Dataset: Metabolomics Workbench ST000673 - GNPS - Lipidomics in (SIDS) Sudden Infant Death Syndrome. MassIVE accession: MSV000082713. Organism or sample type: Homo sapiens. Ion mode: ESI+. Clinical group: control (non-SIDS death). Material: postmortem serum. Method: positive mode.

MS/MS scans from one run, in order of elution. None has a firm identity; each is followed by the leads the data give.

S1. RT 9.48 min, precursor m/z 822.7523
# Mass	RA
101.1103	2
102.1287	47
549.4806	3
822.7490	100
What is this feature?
Best ion formula, uncertain: C51H100NO6+. A better scan would help confirm this.

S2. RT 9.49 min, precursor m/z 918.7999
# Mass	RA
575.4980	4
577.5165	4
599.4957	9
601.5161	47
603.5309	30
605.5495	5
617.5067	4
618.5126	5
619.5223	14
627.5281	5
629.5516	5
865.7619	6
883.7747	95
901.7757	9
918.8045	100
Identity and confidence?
Best ion formula, uncertain: C57H106NO7+. What was isolated is the M+2 isotope of that ion.

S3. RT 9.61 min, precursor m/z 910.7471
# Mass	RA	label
88.1135	63
313.2738	4
339.2851	5
575.5028	100	C37H67O4+
589.4785	4	C37H65O5+
597.4814	6
599.5029	62	C39H67O4+
601.5170	61	C39H69O4+
603.5324	20	C39H71O4+
611.4637	5	C39H63O5+
613.4766	7
623.5071	5	C41H67O4+
625.5170	12	C41H69O4+
651.5295	5
729.5621	3
875.7086	8	C57H95O6+
893.7181	38	C57H97O7+
What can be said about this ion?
Likely formula C57H96O7 ([M+NH4]+, ion C57H100NO7+).

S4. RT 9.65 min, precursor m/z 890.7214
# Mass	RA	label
88.1128	8
311.2369	7	C22H31O+
337.2738	9	C21H37O3+
339.2892	20	C21H39O3+
543.4434	9
545.4541	81	C35H61O4+
547.4696	7	C35H63O4+
549.4854	12	C35H65O4+
569.4561	20	C37H61O4+
571.4728	6	C37H63O4+
573.4858	24	C37H65O4+
575.5027	85	C37H67O4+
577.5187	75	C37H69O4+
579.5344	22	C37H71O4+
589.4824	27	C37H65O5+
591.4376	12	C39H59O4+
591.4967	72	C37H67O5+
593.5114	19	C37H69O5+
599.5057	15
601.5176	90	C39H69O4+
603.5338	83	C39H71O4+
617.5116	51	C39H69O5+
623.5007	5	C41H67O4+
629.5453	10	C41H73O4+
647.5022	13	C43H67O4+
649.5172	47	C43H69O4+
855.7397	20
873.7495	100
Identity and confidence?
Ion formula C57H96NO6+; adduct and structure open. Likely class: Glycerolipids.

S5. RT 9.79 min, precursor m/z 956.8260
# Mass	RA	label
88.1110	4	C5H14N+
132.1379	4	C7H18NO+
182.1631	5
182.1840	7
575.4976	15
601.5247	3
623.5024	3
639.5215	5
647.4933	7
657.5210	8
657.5410	13	C42H73O5+
766.6835	4
797.6349	4
797.6553	31	C50H87NO6+•
798.6552	100	C50H88NO6+
871.6527	6
874.6825	38
874.7125	18
898.6793	6
924.7775	13	C59H104O7+•
939.6943	9
939.7527	6
939.7916	13
Annotation?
Best ion formula, uncertain: C60H110NO7+. Another ion of the same compound would help confirm this.

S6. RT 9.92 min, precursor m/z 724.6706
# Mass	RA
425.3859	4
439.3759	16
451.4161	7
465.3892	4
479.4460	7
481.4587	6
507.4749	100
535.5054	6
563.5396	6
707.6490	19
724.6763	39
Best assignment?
Ranked ion formulas (unconfirmed): C47H86N3O2+ (score 0.40, explains 83%). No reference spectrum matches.

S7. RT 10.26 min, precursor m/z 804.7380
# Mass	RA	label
505.4598	37	C33H61O3+
507.4766	75	C33H63O3+
509.5006	6
519.4398	21	C33H59O4+
521.4536	6	C33H61O4+
531.4824	5
545.4565	3
559.5066	5	C37H67O3+
561.5207	4
587.5386	100	C39H71O3+
589.5578	6	C39H73O3+
787.7143	28	C51H95O5+
Identity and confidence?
Best ion formula, uncertain: C51H98NO5+.

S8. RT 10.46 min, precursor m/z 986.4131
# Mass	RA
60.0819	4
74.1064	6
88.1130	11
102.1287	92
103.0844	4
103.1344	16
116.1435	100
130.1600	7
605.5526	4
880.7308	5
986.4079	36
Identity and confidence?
Fragments with one fitting formula: 130.1600 C8H20N+, 116.1435 C7H18N+, 102.1287 C6H16N+, 88.1130 C5H14N+. No formula scored well. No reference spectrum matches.
